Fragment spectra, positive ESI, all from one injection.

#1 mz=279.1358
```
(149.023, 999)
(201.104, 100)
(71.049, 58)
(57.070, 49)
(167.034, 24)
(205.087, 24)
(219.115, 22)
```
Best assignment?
Best ion formula, uncertain: C13H24ClO4+. Another ion of the same compound would help confirm this. It comes off at 1005 s.

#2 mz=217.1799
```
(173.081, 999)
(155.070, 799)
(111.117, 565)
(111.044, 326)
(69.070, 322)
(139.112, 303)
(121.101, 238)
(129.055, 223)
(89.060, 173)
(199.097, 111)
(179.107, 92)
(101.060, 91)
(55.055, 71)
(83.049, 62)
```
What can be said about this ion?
Ion C12H25O3+, likely [M+H]+ of C12H24O3; structure open. It comes off at 1005 s.

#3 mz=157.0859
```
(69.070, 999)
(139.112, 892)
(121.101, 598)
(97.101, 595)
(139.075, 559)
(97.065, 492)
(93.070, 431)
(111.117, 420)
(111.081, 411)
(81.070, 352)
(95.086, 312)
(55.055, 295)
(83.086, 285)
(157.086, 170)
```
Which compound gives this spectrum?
Ion C8H13O3+, likely [M+H]+ of C8H12O3; structure open. (p = 0.76). It comes off at 1006 s.
Assigned peaks: 55.055 C4H7+ (C4H6O3 lost) | 69.070 C5H9+ (C3H4O3 lost) | 81.070 C6H9+ (C2H4O3 lost) | 83.086 C6H11+ (C2H2O3 lost) | 93.070 C7H9+ (CH2O2 + H2O lost) | 95.086 C7H11+ (CH2O3 lost) | 97.065 C6H9O+ (C2H4O2 lost) | 111.081 C7H11O+ (CH2O2 lost) | 139.075 C8H11O2+ (H2O lost) | 157.086 C8H13O3+ (precursor)

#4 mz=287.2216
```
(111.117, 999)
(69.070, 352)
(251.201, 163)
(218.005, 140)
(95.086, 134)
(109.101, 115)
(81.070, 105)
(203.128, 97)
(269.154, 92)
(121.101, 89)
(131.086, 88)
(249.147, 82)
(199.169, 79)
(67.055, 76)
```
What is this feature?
Likely 2,2,4-Trimethyl-1,3-pentadienol diisobutyrate, CC(C)C(=O)OCC(C)(C)C(OC(=O)C(C)C)C(C)C (C16H30O4, [M+H]+). (p = 0.77). It comes off at 1008 s.
Possible structures for C16H30O4 [M+H]+ (probability): 2,2,4-Trimethyl-1,3-pentadienol diisobutyrate, CC(C)C(=O)OCC(C)(C)C(OC(=O)C(C)C)C(C)C: 0.77 | not listed: 0.23
Assigned peaks: 67.055 C5H7+ | 69.070 C5H9+ | 81.070 C6H9+ | 95.086 C7H11+ (C9H20O4 lost) | 109.101 C8H13+ (C8H18O4 lost) | 111.117 C8H15+ (C8H16O4 lost) | 131.086 C10H11+ (C6H20O4 lost) | 199.169 C12H23O2+ (C4H8O2 lost) | 203.128 C10H19O4+ (C6H12 lost) | 251.201 C16H27O2+ (2 H2O lost)

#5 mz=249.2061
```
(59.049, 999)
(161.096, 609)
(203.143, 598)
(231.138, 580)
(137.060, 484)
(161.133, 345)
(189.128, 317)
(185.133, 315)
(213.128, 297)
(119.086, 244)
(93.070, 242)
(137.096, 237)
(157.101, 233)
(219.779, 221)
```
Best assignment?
The ion is C13H29O4+. This scan alone may not settle the call. It comes off at 1010 s.

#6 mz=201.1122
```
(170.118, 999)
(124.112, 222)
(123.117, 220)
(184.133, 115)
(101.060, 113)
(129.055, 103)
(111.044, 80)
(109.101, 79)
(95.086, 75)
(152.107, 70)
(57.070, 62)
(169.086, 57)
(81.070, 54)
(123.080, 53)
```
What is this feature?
Best ion formula, uncertain: C10H17O4+. Some main peaks are unassigned, so the spectrum may be mixed. It comes off at 1010 s.

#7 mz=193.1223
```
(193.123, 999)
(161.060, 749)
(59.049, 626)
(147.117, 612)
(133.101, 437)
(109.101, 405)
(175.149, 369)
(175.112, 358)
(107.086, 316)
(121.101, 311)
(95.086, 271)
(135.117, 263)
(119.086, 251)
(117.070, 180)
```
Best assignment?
The ion is C12H17O2+. (p = 0.99). It comes off at 1011 s.
Assigned peaks: 59.049 C3H7O+ (C9H10O lost) | 95.086 C7H11+ (C5H6O2 lost) | 107.086 C8H11+ (C4H6O2 lost) | 109.101 C8H13+ (C4H4O2 lost) | 117.070 C9H9+ (C3H8O2 lost) | 119.086 C9H11+ (C3H6O2 lost) | 133.101 C10H13+ (C2H4O2 lost) | 135.117 C10H15+ (C2H2O2 lost) | 147.117 C11H15+ (CH2O2 lost) | 175.112 C12H15O+ (H2O lost) | 193.123 C12H17O2+ (precursor)

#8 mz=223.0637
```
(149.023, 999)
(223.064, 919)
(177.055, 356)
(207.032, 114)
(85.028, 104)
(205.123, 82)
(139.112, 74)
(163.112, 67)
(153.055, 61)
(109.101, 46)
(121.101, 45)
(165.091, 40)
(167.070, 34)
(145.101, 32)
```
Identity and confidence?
By mass alone: 85.028 C4H5O2+. No confident formula. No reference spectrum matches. It comes off at 1011 s.

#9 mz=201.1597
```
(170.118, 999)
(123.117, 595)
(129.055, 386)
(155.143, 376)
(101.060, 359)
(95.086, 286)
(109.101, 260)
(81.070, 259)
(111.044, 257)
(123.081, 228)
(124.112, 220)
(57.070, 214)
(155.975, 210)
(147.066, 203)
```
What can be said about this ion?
Ion C10H21N2O2+, likely [M+H]+ of C10H20N2O2; structure open. (p = 0.79). It comes off at 1012 s.
Assigned peaks: 57.070 C4H9+ (C6H12N2O2 lost) | 81.070 C6H9+ (C4H12N2O2 lost) | 95.086 C7H11+ (C3H10N2O2 lost) | 101.060 C5H9O2+ (C5H12N2 lost) | 109.101 C8H13+ (C2H8N2O2 lost) | 123.081 C8H11O+ (C2H10N2O lost) | 123.117 C9H15+ (CH6N2O2 lost) | 124.112 C8H14N+ (C2H7NO2 lost) | 170.118 C9H16NO2+ (CH5N lost)

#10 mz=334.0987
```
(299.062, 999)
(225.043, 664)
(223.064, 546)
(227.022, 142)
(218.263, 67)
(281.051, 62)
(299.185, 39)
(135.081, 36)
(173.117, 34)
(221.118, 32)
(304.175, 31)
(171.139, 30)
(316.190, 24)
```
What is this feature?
Likely siloxane background ion. (p = 0.95). It comes off at 1012 s.

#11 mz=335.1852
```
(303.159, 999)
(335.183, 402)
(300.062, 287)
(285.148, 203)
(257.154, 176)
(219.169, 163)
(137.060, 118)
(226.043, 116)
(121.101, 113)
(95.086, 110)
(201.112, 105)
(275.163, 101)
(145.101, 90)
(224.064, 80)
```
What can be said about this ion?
Ion C19H27O5+, likely [M+H]+ of C19H26O5; structure open. (p = 0.72). It comes off at 1013 s.
Assigned peaks: 95.086 C7H11+ | 137.060 C8H9O2+ (C11H18O3 lost) | 145.101 C11H13+ (C8H14O5 lost) | 201.112 C10H17O4+ (C9H10O lost) | 257.154 C17H21O2+ (C2H6O3 lost) | 285.148 C18H21O3+ (CH6O2 lost) | 303.159 C18H23O4+ (CH4O lost) | 335.183 C19H27O5+ (precursor)

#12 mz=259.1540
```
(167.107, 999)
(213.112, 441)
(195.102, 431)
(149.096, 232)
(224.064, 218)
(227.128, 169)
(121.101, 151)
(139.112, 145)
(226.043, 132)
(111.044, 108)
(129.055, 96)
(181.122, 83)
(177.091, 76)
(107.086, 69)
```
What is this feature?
[M+H]+ of C13H22O5; a weak lead is dimethyl 4-oxoundecanedioate, COC(=O)CCCCCCC(=O)CCC(=O)OC or something close to it. (p = 0.50). It comes off at 1016 s.
Possible structures for C13H22O5 [M+H]+ (probability): dimethyl 4-oxoundecanedioate, COC(=O)CCCCCCC(=O)CCC(=O)OC: 0.14 | not listed: 0.86
Assigned peaks: 107.086 C8H11+ (C5H12O5 lost) | 111.044 C6H7O2+ (C7H16O3 lost) | 129.055 C6H9O3+ (C7H14O2 lost) | 139.112 C9H15O+ (C4H8O4 lost) | 149.096 C10H13O+ (C3H10O4 lost) | 167.107 C10H15O2+ (C3H8O3 lost) | 177.091 C11H13O2+ (C2H10O3 lost) | 181.122 C11H17O2+ (C2H6O3 lost) | 195.102 C11H15O3+ (C2H8O2 lost) | 213.112 C11H17O4+ (C2H6O lost) | 227.128 C12H19O4+ (CH4O lost)

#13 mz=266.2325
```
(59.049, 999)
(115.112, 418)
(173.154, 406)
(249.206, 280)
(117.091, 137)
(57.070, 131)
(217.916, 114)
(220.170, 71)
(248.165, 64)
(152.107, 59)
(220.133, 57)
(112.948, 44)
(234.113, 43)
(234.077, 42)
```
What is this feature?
[M+NH4]+ of C13H28O4; a weak lead is Tri(propylene glycol) butyl ether, CCCCOCC(C)OCC(C)OCC(C)O or something close to it. (p = 0.55). It comes off at 1016 s.
Possible structures for C13H28O4 [M+NH4]+ (probability): Tri(propylene glycol) butyl ether, CCCCOCC(C)OCC(C)OCC(C)O: 0.37 | 3-[3-(3-butoxypropoxy)propoxy]propan-1-ol, CCCCOCCCOCCCOCCCO: 0.14 | not listed: 0.49
Assigned peaks: 57.070 C4H9+ | 59.049 C3H7O+ | 115.112 C7H15O+ (C6H17NO3 lost) | 117.091 C6H13O2+ (C7H19NO2 lost) | 173.154 C10H21O2+ (C3H11NO2 lost) | 249.206 C13H29O4+ (NH3 lost)

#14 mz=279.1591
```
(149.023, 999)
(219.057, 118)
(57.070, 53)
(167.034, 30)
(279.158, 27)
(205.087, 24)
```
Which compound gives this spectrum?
Ion C16H23O4+, likely [M+H]+ of C16H22O4; structure open. (p = 0.99). It comes off at 1018 s.
Possible structures for C16H22O4 [M+H]+ (probability): Dibutyl phthalate, CCCCOC(=O)c1ccccc1C(=O)OCCCC: 0.30 | Diisobutyl phthalate, CC(C)COC(=O)c1ccccc1C(=O)OCC(C)C: 0.06 | not listed: 0.64
Assigned peaks: 57.070 C4H9+ | 149.023 C8H5O3+ (C8H18O lost) | 279.158 C16H23O4+ (precursor)

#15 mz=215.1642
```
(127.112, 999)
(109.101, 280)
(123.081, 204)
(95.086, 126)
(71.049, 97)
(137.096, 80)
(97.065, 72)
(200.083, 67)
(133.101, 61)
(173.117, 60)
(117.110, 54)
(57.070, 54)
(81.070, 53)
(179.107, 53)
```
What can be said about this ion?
Ion C12H23O3+, likely [M+H]+ of C12H22O3; structure open. (p = 0.90). It comes off at 1018 s.
Assigned peaks: 57.070 C4H9+ (C8H14O3 lost) | 71.049 C4H7O+ (C8H16O2 lost) | 81.070 C6H9+ (C6H14O3 lost) | 95.086 C7H11+ (C5H12O3 lost) | 97.065 C6H9O+ (C6H14O2 lost) | 109.101 C8H13+ (C4H10O3 lost) | 127.112 C8H15O+ (C4H8O2 lost) | 133.101 C10H13+ (C2H10O3 lost) | 137.096 C9H13O+ (C3H10O2 lost) | 173.117 C9H17O3+ (C3H6 lost)

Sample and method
Listed for the study as a whole: Synechococcus, environmental samples
Instrument: Q Exactive HF
Preparation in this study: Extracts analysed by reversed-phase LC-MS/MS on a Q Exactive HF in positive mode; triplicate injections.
Method: positive mode LC-MS/MS, Q Exactive HF
Material: algae extract
Dataset: DOM Interlab-LCMS 2021 - Lab24
Accession: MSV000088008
